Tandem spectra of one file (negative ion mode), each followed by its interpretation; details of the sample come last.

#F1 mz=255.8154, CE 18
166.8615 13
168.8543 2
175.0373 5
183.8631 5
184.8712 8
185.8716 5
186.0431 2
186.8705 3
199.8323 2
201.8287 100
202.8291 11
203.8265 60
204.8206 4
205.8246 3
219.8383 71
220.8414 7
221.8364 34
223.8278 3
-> Reads as inorganic or metal-containing ion. Eluted at 8.4 min.

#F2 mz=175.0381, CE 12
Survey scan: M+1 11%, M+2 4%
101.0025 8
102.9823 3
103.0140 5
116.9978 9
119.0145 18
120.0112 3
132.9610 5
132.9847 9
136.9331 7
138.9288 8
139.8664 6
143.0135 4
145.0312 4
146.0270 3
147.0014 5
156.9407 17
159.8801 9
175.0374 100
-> Tentative composition C10H7O3-. A better scan would help confirm this. Eluted at 8.4 min.

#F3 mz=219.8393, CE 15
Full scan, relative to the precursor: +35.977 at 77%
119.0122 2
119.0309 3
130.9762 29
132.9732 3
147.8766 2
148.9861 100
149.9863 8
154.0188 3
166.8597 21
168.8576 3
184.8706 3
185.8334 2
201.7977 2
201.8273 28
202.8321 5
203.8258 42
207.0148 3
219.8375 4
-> Reads as inorganic or metal-containing ion. Eluted at 8.6 min.

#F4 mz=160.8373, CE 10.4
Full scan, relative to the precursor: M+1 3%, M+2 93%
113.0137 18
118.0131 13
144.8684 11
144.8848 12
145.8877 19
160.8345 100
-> Reads as inorganic or metal-containing ion. A better scan would help confirm this. Eluted at 8.9 min.

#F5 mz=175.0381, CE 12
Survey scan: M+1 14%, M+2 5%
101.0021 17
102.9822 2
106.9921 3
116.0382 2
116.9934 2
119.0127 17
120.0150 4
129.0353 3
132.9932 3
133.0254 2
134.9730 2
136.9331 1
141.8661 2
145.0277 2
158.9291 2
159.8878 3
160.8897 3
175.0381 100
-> Likely calcium adduct ion: CaC5H10N3Na-. Eluted at 8.9 min.

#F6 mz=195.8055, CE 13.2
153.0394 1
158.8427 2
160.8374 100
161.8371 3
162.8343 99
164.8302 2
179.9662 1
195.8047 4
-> Reads as inorganic or metal-containing ion. Eluted at 9.1 min.

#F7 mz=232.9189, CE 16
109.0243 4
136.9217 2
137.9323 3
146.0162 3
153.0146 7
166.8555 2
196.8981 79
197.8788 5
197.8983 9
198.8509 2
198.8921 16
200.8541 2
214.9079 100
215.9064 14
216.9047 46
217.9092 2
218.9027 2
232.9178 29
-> Reads as inorganic or metal-containing ion. Eluted at 9.4 min.

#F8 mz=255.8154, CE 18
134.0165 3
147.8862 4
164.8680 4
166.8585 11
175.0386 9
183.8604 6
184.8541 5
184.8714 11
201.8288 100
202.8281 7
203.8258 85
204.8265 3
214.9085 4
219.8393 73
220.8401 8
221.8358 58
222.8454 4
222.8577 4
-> Reads as inorganic or metal-containing ion. Eluted at 9.4 min.

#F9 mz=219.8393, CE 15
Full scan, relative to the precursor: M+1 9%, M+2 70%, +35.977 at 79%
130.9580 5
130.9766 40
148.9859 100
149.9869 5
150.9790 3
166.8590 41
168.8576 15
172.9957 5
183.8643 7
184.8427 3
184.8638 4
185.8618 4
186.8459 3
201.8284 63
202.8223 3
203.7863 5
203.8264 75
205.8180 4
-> Reads as inorganic or metal-containing ion. Eluted at 9.4 min.

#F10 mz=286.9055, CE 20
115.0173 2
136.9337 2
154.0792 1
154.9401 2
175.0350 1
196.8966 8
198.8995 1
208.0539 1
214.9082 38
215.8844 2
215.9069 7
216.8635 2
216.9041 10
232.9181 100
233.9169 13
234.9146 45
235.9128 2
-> Reads as inorganic or metal-containing ion. Eluted at 9.4 min.

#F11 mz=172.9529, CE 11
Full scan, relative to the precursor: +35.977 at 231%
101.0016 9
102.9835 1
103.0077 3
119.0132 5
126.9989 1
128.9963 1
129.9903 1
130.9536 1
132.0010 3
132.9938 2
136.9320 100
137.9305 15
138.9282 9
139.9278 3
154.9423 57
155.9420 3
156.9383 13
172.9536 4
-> Reads as inorganic or metal-containing ion. Eluted at 9.5 min.

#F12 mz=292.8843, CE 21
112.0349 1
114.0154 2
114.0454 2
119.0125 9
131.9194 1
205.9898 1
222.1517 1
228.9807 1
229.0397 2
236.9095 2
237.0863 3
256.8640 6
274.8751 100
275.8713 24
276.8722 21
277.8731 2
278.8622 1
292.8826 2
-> Reads as inorganic or metal-containing ion. Eluted at 9.5 min.

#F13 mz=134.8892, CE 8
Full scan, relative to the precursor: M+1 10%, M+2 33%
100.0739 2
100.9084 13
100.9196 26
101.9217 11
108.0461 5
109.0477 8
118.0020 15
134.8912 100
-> Reads as inorganic or metal-containing ion. Eluted at 9.5 min.

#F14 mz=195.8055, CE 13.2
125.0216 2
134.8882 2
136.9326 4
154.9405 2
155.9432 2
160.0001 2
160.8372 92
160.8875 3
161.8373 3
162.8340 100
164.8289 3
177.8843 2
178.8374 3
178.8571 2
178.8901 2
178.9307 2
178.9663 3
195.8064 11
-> Reads as inorganic or metal-containing ion. Eluted at 9.6 min.

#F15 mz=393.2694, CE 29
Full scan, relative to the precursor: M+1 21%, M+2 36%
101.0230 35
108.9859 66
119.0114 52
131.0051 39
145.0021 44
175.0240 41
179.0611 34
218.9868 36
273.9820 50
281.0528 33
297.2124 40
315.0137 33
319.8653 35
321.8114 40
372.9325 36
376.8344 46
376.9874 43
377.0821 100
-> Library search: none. Formula: undetermined. By mass alone: 101.0230 C4H5O3-. Eluted at 9.6 min.

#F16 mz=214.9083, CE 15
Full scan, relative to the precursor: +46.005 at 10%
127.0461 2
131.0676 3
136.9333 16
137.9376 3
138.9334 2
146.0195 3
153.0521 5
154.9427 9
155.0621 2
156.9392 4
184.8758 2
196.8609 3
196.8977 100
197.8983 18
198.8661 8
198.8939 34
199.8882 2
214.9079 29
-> Reads as inorganic or metal-containing ion. Eluted at 9.7 min.

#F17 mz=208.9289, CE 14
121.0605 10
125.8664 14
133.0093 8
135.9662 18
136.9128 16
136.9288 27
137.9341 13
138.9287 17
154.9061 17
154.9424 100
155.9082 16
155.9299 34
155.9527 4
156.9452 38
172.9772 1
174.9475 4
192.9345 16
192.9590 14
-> Reads as inorganic or metal-containing ion. A better scan would help confirm this. Eluted at 9.8 min.

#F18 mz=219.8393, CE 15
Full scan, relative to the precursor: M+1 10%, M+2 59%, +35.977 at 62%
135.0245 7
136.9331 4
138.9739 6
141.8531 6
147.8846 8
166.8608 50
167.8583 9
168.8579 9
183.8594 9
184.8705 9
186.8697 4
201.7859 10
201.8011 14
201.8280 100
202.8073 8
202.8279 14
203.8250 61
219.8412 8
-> Reads as inorganic or metal-containing ion. Eluted at 10.0 min.

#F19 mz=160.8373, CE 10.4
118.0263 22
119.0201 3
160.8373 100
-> Reads as inorganic or metal-containing ion. A better scan would help confirm this. Eluted at 10.1 min.

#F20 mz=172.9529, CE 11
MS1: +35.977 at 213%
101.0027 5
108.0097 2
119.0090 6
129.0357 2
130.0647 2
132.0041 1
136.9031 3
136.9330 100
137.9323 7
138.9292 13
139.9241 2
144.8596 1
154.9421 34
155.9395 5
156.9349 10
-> Reads as inorganic or metal-containing ion. Eluted at 10.1 min.

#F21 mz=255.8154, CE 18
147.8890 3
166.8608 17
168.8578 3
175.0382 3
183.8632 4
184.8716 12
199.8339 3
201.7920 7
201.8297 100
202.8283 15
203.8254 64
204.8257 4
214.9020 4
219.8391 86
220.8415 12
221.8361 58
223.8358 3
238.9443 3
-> Reads as inorganic or metal-containing ion. Eluted at 10.2 min.

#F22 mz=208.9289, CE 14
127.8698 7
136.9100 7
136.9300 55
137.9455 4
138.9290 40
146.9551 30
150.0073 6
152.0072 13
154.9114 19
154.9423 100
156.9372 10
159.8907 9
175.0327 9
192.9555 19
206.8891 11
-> Reads as inorganic or metal-containing ion. A better scan would help confirm this. Eluted at 10.3 min.

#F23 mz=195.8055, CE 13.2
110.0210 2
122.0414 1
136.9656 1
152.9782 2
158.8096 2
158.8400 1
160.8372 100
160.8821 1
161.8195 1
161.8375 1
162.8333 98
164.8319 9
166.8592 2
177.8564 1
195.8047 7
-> Reads as inorganic or metal-containing ion. Eluted at 10.4 min.

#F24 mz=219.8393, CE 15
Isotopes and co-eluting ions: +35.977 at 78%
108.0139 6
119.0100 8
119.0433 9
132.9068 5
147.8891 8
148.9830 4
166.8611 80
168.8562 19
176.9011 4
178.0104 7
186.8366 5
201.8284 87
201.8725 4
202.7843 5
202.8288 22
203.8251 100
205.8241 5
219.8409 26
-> Reads as inorganic or metal-containing ion. Eluted at 10.6 min.

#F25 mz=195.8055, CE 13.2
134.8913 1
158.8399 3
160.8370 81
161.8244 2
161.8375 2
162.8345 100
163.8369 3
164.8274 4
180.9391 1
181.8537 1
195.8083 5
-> Reads as inorganic or metal-containing ion. Eluted at 10.8 min.

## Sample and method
Sample origin: Homo sapiens
Acquired on: Agilent 6550 QTOF
Method: HILIC negative mode
Material: follicular fluid
Sample: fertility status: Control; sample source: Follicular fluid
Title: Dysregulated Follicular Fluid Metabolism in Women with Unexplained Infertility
